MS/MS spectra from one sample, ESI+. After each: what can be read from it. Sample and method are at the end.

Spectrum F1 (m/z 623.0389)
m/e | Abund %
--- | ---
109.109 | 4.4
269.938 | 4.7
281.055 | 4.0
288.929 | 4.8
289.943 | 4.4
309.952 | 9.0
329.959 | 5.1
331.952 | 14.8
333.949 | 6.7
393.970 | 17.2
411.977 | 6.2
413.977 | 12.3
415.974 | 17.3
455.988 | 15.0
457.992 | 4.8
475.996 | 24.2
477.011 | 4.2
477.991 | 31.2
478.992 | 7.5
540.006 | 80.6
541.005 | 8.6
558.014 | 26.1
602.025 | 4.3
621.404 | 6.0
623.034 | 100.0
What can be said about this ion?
Likely inorganic or metal-containing ion. A better scan would help confirm this. Estimated probability 0.68. Retention time: 754 s.

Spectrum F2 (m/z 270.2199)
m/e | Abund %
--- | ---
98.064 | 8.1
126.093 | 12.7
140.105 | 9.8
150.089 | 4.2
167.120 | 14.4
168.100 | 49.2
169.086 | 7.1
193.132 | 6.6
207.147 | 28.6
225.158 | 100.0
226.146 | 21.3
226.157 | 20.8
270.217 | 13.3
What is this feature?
Likely formula C14H27N3O2 ([M+H]+, ion C14H28N3O2+). Estimated probability 0.86. Retention time: 811 s.
Annotated peaks: m/z 126.093 C7H12NO+ (C7H16N2O lost); m/z 167.120 C9H15N2O+ (C5H13NO lost); m/z 168.100 C9H14NO2+ (C5H14N2 lost); m/z 193.132 C11H17N2O+ (C3H11NO lost); m/z 207.147 C12H19N2O+ (C2H9NO lost); m/z 225.158 C12H21N2O2+ (C2H7N lost); m/z 226.157 C11H20N3O2+ (C3H8 lost); m/z 270.217 C14H28N3O2+ (precursor)

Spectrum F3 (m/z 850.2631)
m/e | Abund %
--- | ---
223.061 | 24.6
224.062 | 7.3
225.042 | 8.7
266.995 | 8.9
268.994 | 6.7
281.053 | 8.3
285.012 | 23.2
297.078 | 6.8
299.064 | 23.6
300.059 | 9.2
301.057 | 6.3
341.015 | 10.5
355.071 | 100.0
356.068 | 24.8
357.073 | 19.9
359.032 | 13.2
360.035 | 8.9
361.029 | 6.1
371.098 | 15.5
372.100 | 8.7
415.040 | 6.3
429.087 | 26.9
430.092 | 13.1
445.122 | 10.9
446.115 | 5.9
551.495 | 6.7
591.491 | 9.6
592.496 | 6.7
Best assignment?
Likely siloxane background ion. Estimated probability 0.95. Retention time: 828 s.

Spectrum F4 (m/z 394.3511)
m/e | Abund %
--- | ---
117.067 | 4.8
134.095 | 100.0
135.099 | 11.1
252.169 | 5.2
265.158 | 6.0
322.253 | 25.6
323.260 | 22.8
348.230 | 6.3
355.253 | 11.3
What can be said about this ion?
Tentatively DODPA, CC(C)(C)CC(C)(C)c1ccc(Nc2ccc(C(C)(C)CC(C)(C)C)cc2)cc1 (C28H43N, [M+H]+). Likely class: Benzene and substituted derivatives. Estimated probability 0.69. Retention time: 839 s.
Possible structures for C28H43N [M+H]+ (probability): DODPA, CC(C)(C)CC(C)(C)c1ccc(Nc2ccc(C(C)(C)CC(C)(C)C)cc2)cc1 (69%); CCCCCC(C)(C)c1ccc(Nc2ccc(C(C)(C)CCCCC)cc2)cc1 (12%); CCC(C)(C)C(C)(C)c1ccc(Nc2ccc(C(C)(C)C(C)(C)CC)cc2)cc1 (4%); not listed (15%)
Annotated peaks: m/z 134.095 C9H12N+; m/z 322.253 C23H32N+ (C5H12 lost)

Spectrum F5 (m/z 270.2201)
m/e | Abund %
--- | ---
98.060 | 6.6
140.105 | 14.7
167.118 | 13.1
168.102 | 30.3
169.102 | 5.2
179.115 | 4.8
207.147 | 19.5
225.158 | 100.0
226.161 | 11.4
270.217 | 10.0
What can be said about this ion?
Likely formula C14H27N3O2 ([M+H]+, ion C14H28N3O2+). Estimated probability 0.89. Retention time: 854 s.
Annotated peaks: m/z 98.060 C5H8NO+ (C9H20N2O lost); m/z 140.105 C8H14NO+ (C6H14N2O lost); m/z 167.118 C9H15N2O+ (C5H13NO lost); m/z 168.102 C9H14NO2+ (C5H14N2 lost); m/z 207.147 C12H19N2O+ (C2H9NO lost); m/z 225.158 C12H21N2O2+ (C2H7N lost); m/z 270.217 C14H28N3O2+ (precursor)

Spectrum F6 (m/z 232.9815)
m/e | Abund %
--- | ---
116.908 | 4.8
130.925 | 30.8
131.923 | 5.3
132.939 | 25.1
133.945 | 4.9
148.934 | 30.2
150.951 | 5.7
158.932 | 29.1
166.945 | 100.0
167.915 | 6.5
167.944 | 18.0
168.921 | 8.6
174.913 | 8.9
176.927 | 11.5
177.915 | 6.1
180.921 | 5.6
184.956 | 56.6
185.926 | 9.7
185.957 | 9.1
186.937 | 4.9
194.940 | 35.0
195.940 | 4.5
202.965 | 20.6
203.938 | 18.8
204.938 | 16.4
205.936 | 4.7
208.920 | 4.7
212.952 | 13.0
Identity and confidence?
Likely inorganic or metal-containing ion. Estimated probability 0.80. Retention time: 987 s.

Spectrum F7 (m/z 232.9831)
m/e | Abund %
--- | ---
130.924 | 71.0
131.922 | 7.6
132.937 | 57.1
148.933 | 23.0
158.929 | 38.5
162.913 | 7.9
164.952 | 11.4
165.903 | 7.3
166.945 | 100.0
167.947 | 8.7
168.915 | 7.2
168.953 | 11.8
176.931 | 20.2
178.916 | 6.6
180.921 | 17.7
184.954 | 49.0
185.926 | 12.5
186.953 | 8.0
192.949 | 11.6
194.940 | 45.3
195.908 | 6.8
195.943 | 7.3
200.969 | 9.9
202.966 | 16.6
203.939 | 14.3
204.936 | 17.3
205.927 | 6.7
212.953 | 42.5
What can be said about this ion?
Likely inorganic or metal-containing ion. A better scan would help confirm this. Estimated probability 0.78. Retention time: 1050 s.

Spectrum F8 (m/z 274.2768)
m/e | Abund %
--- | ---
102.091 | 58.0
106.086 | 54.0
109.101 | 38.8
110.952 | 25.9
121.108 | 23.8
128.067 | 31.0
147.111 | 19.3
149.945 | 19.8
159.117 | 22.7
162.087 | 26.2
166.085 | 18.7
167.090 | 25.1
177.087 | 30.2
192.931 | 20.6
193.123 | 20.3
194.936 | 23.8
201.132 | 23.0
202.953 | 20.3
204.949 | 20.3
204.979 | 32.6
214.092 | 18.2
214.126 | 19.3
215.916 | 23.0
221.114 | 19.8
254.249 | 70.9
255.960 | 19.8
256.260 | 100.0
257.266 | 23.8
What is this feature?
The ion is C16H36NO2+. A better scan would help confirm this. Retention time: 1101 s.

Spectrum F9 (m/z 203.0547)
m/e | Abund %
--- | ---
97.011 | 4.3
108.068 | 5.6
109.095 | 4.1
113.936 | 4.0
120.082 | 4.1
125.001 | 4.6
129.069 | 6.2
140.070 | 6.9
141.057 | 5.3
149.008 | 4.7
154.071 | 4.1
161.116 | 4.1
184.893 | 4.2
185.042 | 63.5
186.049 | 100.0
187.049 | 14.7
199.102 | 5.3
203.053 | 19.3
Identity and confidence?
Likely Diphenylsulfoxide, [O-][S+](c1ccccc1)c1ccccc1 (C12H10OS, [M+H]+). Likely class: Benzene and substituted derivatives. A better scan would help confirm this. Estimated probability 0.77. Retention time: 1129 s.
Possible structures for C12H10OS [M+H]+ (probability): Diphenylsulfoxide, [O-][S+](c1ccccc1)c1ccccc1 (77%); not listed (23%)
Annotated peaks: m/z 97.011 C5H5S+ (C7H6O lost); m/z 129.069 C10H9+ (C2H2OS lost); m/z 185.042 C12H9S+ (H2O lost); m/z 203.053 C12H11OS+ (precursor)

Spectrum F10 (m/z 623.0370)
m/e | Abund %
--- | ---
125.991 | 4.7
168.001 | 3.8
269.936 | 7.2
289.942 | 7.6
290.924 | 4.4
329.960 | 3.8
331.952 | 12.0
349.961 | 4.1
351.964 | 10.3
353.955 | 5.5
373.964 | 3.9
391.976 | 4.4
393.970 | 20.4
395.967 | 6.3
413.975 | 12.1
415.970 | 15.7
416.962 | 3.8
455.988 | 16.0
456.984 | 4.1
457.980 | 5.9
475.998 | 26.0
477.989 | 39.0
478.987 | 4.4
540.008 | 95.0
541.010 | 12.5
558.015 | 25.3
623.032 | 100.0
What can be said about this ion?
Likely inorganic or metal-containing ion. A better scan would help confirm this. Estimated probability 0.76. Retention time: 1152 s.

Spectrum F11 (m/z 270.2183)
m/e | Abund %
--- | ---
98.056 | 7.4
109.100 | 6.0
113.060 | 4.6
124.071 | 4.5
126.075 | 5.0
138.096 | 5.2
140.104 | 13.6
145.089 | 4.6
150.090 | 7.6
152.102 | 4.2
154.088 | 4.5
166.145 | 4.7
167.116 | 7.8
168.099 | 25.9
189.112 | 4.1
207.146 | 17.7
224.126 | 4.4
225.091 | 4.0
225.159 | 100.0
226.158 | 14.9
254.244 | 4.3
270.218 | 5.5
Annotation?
Best ion formula, uncertain: C14H28N3O2+. A better scan would help confirm this. Estimated probability 0.82. Retention time: 1163 s.
Annotated peaks: m/z 109.100 C8H13+ (C6H15N3O2 lost); m/z 113.060 C6H9O2+ (C8H19N3 lost); m/z 154.088 C8H12NO2+ (C6H16N2 lost); m/z 225.159 C12H21N2O2+ (C2H7N lost); m/z 270.218 C14H28N3O2+ (precursor)

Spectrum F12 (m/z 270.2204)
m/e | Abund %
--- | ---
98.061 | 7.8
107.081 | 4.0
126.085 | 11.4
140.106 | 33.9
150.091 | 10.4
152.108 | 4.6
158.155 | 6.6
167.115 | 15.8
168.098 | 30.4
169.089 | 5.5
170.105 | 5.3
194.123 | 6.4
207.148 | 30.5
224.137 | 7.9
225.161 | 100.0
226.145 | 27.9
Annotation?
Best ion formula, uncertain: C14H28N3O2+. A better scan would help confirm this. Estimated probability 0.81. Retention time: 1188 s.
Annotated peaks: m/z 98.061 C5H8NO+ (C9H20N2O lost); m/z 107.081 C3H11N2O2+ (C11H17N lost); m/z 140.106 C8H14NO+ (C6H14N2O lost); m/z 152.108 C9H14NO+ (C5H14N2O lost); m/z 158.155 C9H20NO+ (C5H8N2O lost); m/z 207.148 C12H19N2O+ (C2H9NO lost); m/z 225.161 C12H21N2O2+ (C2H7N lost)

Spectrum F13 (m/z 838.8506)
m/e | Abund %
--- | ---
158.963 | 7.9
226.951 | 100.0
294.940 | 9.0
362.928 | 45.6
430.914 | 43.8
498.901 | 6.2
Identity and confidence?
Reads as salt cluster ion (C12H8O20F6Na11+). Estimated probability 0.89. Retention time: 1220 s.

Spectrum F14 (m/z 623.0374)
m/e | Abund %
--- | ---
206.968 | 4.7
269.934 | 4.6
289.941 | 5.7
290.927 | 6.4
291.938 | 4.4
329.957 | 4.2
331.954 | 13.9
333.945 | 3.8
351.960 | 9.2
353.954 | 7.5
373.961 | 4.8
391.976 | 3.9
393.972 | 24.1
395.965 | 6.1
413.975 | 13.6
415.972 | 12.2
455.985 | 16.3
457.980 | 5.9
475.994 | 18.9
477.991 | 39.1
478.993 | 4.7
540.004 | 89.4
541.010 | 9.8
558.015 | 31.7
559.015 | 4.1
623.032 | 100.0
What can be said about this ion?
Likely inorganic or metal-containing ion. A better scan would help confirm this. Estimated probability 0.70. Retention time: 1232 s.

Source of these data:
Mass spectrometer: maXis
Material: viscosin
Run type: standard
Data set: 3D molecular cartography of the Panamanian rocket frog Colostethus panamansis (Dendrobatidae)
Keywords: Colostethus panamansis, 3D molecular cartography, skin-associated bacteria
